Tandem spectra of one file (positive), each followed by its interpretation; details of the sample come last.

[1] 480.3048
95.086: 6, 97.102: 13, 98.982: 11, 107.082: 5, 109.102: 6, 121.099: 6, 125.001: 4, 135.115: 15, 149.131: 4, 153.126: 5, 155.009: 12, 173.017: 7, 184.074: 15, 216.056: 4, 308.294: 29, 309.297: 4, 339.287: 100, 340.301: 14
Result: Ion formula C23H47NO7P+; adduct and structure open. A better scan would help confirm this. Eluted at 6.7 min.

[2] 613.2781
133.102: 8 "C10H13+", 184.069: 7, 185.135: 7, 208.061: 8 "C10H10NO4+", 215.184: 9 "C13H27S+", 227.141: 10 "C11H19N2O3+", 238.165: 7 "C10H24NO5+", 297.018: 7, 337.252: 18, 338.256: 7, 460.255: 7, 462.263: 100, 463.261: 14 "C25H39N2O4S+", 464.271: 12, 465.283: 10, 480.272: 16, 498.287: 11, 557.158: 9
Result: Tentative composition C26H49N2O10S2+. Estimated probability 0.58. Eluted at 6.1 min.
Ranked candidates for C26H45NO10S2 [M+NH4]+: 3-Sulfocholyltaurine, CC(CCC(=O)NCCS(=O)(=O)O)C1CCC2C3C(O)CC4CC(OS(=O)(=O)O)CCC4(C)C3CC(O)C12C, p=31% | CC(CCC(=O)NCCS(=O)(=O)O)C1CCC2C3C(OS(=O)(=O)O)CC4CC(O)CCC4(C)C3CC(O)C12C, p=8% | none of these, p=61%

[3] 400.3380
84.084: 6, 85.030: 100 "C4H5O2+", 86.090: 3, 90.952: 3, 95.086: 3, 96.088: 3, 97.102: 3, 105.077: 3, 133.978: 4, 144.102: 22 "C7H14NO2+", 145.106: 3, 166.986: 3, 167.104: 3, 184.072: 4, 247.104: 3, 283.255: 4, 341.262: 7, 400.341: 20 "C23H46NO4+ (precursor)"
Result: Ion formula C23H46NO4+; adduct and structure open. Class: Fatty Acyls. A better scan would help confirm this. Estimated probability 0.97. Eluted at 7.2 min.

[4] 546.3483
86.099: 11, 87.101: 2, 95.084: 3, 112.111: 2, 126.022: 2, 137.133: 3, 146.982: 100 "C2H5NaO4P+", 164.999: 2, 184.070: 11, 189.105: 2, 267.268: 3, 285.279: 6 "C18H37O2+", 339.280: 3, 341.303: 74 "C21H41O3+", 342.306: 17, 487.281: 35 "C23H45NaO7P+ loss of C3H9N", 488.280: 14, 546.351: 11 "C26H54NNaO7P+ (precursor)"
Result: Probably LPC 18:0, C26H54NO7P, as [M+Na]+. Estimated probability 0.76. Eluted at 7.1 min.

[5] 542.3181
86.098: 7 "C5H12N+", 104.106: 30 "C5H14NO+", 124.998: 5, 146.980: 13, 161.133: 4, 173.020: 4, 184.072: 100, 185.075: 7, 201.162: 4, 203.179: 6, 208.002: 4, 269.225: 5, 337.266: 6, 338.274: 6, 361.272: 11, 439.223: 6 "C21H37NaO6P+", 483.245: 30 "C23H41NaO7P+ loss of C3H9N", 484.248: 16 "C22H40NNaO7P+ loss of C4H10"
Result: Tentative composition C26H50NNaO7P+. Class: Glycerophospholipids. Estimated probability 0.73. Eluted at 6.5 min.

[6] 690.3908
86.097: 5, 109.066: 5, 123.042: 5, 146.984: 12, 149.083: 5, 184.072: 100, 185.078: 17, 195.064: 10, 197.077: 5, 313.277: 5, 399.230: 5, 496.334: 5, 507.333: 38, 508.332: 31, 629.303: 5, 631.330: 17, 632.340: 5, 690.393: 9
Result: Small ions: 109.066 C7H9O+, 86.097 C5H12N+. Eluted at 6.9 min.

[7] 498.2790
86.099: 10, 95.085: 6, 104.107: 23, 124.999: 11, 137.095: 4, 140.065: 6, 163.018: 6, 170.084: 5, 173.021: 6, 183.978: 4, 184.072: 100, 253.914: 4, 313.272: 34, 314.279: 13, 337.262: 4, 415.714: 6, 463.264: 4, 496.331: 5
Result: Tentative composition C22H45NO9P+. A better scan would help confirm this. Eluted at 6.9 min.

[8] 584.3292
91.056: 5 "C7H7+", 104.110: 10, 105.113: 6, 121.062: 5, 125.002: 9, 135.003: 5, 138.135: 5, 146.978: 11, 158.106: 7, 184.073: 100, 185.079: 14, 186.084: 6, 267.121: 5 "C14H19O5+", 479.211: 8, 538.239: 5, 566.314: 6, 567.338: 6, 581.365: 5
Result: Probably PC 22:5, C30H50NO8P, as [M+H]+. Estimated probability 0.77. Eluted at 5.5 min.

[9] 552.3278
104.108: 20 "C5H14NO+", 105.109: 6, 184.073: 100, 185.073: 6, 258.107: 4, 281.999: 5, 300.014: 17, 302.012: 6, 314.031: 5, 316.992: 6, 390.980: 4, 490.294: 8 "C24H45NO7P+ loss of C2H6O2", 506.350: 21, 524.261: 6, 524.373: 20, 525.370: 7, 526.373: 6, 544.267: 5
Result: Tentative composition C26H51NO9P+. Estimated probability 0.71. Eluted at 7.3 min.

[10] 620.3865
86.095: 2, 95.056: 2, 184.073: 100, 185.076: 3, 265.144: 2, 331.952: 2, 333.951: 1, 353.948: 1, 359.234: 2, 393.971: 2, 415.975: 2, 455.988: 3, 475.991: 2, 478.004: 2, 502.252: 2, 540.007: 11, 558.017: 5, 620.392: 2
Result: Tentative composition C31H59NO9P+. Eluted at 7.1 min.

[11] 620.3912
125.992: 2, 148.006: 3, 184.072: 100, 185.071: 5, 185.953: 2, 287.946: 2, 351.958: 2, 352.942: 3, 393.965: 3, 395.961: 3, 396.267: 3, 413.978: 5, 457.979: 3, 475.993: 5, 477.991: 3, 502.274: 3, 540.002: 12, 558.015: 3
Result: Tentative composition C31H59NO9P+. Eluted at 7.2 min.

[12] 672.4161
81.071: 5 "C6H9+", 86.100: 9, 126.058: 5, 135.005: 4 "C5H4NaO3+", 146.984: 13 "C4H4O4P+", 148.000: 4, 182.084: 4, 184.073: 100, 185.073: 8, 186.080: 5, 283.149: 5 "C22H19+", 399.161: 5, 416.163: 4, 441.241: 5 "C21H39NaO6P+", 455.179: 4, 489.354: 12 "C28H50NaO5+", 490.273: 6, 670.258: 5
Result: Tentative composition C33H64NNaO9P+. Estimated probability 0.63. Eluted at 7.6 min.

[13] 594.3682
95.082: 3, 126.023: 5, 131.077: 3, 165.129: 3, 175.151: 3, 184.072: 100, 185.079: 6, 187.147: 8, 188.103: 3, 199.146: 5, 238.991: 3, 274.092: 3, 337.256: 12, 453.323: 3, 454.324: 4, 462.263: 16 "C22H41NO7P+", 463.253: 4, 535.279: 4
Result: Tentative composition C29H57NO9P+. A better scan would help confirm this. Estimated probability 0.53. Eluted at 6.9 min.

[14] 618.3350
143.957: 8, 146.981: 12 "C3HNO6+•", 148.005: 21, 184.074: 100, 185.074: 14, 269.932: 10, 395.252: 16, 413.275: 8, 413.977: 9, 435.284: 9, 438.285: 8 "C24H40NO6+", 477.990: 11, 484.250: 10 "C24H39NO7P+", 495.995: 8, 502.259: 16 "C24H41NO8P+", 540.002: 24, 558.010: 11, 559.252: 12
Result: Tentative composition C30H53NO10P+. Class: Glycerophospholipids. Estimated probability 0.57. Eluted at 6.8 min.

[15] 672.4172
91.055: 2, 104.105: 2, 109.104: 3, 146.982: 12 "C2H5NaO4P+", 184.073: 100, 186.079: 5, 225.115: 2, 242.853: 2, 313.178: 3, 323.163: 2, 423.169: 2, 467.376: 4, 489.352: 25, 490.360: 11, 613.342: 10, 614.346: 5, 615.352: 2, 672.425: 8 "C33H64NNaO9P+ (precursor)"
Result: Tentative composition C33H64NNaO9P+. Estimated probability 0.63. Eluted at 7.7 min.

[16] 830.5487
86.103: 3, 127.095: 2, 184.074: 100, 185.069: 4, 199.081: 2, 270.975: 2, 373.158: 2, 385.223: 2, 397.237: 2, 520.322: 2, 647.477: 22, 648.496: 5, 651.331: 2, 771.478: 24 "C41H72O11P+ loss of C3H9N", 772.474: 6 "C40H71NO11P+ loss of C4H10", 773.483: 3, 828.530: 3, 830.556: 33 "C44H81NO11P+ (precursor)"
Result: Tentative composition C44H81NO11P+. A better scan would help confirm this. Estimated probability 0.80. Eluted at 7.6 min.

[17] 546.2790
88.041: 8, 95.086: 6 "C7H11+", 98.985: 12 "H4O4P+", 105.071: 9 "C8H9+", 107.085: 8 "C8H11+", 117.071: 6 "C9H9+", 119.086: 9 "C9H11+", 133.103: 10, 145.102: 9 "C11H13+", 155.011: 8 "C3H8O5P+", 173.021: 16 "C3H10O6P+", 184.073: 100, 185.130: 6, 203.178: 12, 269.225: 10, 287.235: 9 "C20H31O+", 361.272: 26 "C23H37O3+", 362.274: 6
Result: C26H45NO9P+; most likely C26H44NO9P as [M+H]+. No structure assigned. Class: Glycerophospholipids. Estimated probability 0.89. Eluted at 6.5 min.

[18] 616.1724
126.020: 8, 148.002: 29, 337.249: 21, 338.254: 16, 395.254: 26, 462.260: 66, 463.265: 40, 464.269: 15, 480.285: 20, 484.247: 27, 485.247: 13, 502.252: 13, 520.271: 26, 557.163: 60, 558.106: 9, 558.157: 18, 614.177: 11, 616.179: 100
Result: Small ions: 126.020 C5H4NO3+. Eluted at 5.9 min.

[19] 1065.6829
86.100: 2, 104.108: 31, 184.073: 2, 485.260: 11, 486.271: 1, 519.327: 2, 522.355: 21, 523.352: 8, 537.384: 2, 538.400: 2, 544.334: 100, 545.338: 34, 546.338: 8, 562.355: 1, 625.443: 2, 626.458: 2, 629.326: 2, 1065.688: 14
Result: Ion formula C52H104N2NaO14P2+; adduct and structure open. Some main peaks are unassigned, so the spectrum may be mixed. Eluted at 6.8 min.

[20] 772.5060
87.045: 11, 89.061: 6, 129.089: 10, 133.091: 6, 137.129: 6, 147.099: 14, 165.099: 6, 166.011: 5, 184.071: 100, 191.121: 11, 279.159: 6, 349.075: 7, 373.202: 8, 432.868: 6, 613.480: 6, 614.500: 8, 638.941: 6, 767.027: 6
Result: Tentative composition C41H75NO10P+. Eluted at 8.3 min.

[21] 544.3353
86.099: 6, 104.108: 29 "C5H14NO+", 105.071: 1, 121.100: 1, 125.001: 6 "C2H6O4P+", 133.100: 2, 146.982: 7, 184.073: 100, 185.077: 6, 203.178: 1, 258.110: 2, 337.272: 4 "C21H37O3+", 361.269: 3, 483.246: 16, 484.248: 5, 485.248: 1, 526.332: 1, 544.342: 3 "C28H51NO7P+ (precursor)"
Result: Probably LPC 20:4, C28H50NO7P, as [M+H]+. Estimated probability 0.73. Eluted at 6.4 min.

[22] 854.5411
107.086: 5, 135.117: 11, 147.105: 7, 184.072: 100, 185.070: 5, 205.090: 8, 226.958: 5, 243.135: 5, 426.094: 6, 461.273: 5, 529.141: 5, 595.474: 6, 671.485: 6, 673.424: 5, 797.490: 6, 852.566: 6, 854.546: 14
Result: Small ions: 135.117 C10H15+, 107.086 C8H11+. Eluted at 7.8 min.

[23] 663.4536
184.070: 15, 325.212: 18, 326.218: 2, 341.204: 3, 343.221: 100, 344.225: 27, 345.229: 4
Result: Ion formula C40H64NaO6+; adduct and structure open. A better scan would help confirm this. Eluted at 7.1 min.

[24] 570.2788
91.054: 14 "C7H7+", 95.086: 14 "C7H11+", 98.985: 21 "H4O4P+", 104.108: 22 "C5H14NO+", 105.071: 12 "C8H9+", 119.087: 27 "C9H11+", 131.085: 18 "C10H11+", 133.100: 13 "C10H13+", 145.103: 16 "C11H13+", 146.983: 16, 169.100: 18 "C6H18O3P+", 173.022: 21 "C3H10O6P+", 184.070: 100, 194.998: 14, 207.996: 20, 385.271: 25, 463.217: 15, 481.232: 43
Result: Tentative composition C28H45NO9P+. Class: Glycerophospholipids. Estimated probability 0.82. Eluted at 6.5 min.

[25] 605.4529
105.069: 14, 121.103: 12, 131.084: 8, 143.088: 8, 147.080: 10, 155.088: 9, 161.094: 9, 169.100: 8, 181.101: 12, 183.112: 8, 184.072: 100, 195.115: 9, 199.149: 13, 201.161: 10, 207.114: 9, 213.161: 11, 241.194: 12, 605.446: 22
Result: No annotation. Eluted at 7.1 min.

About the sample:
Species: Mus musculus
MS platform: maXis 4G
Treatment: vehicle
Material: blood
Extract: methanol-water (7:3)
Title: Bile acids gavage experiment
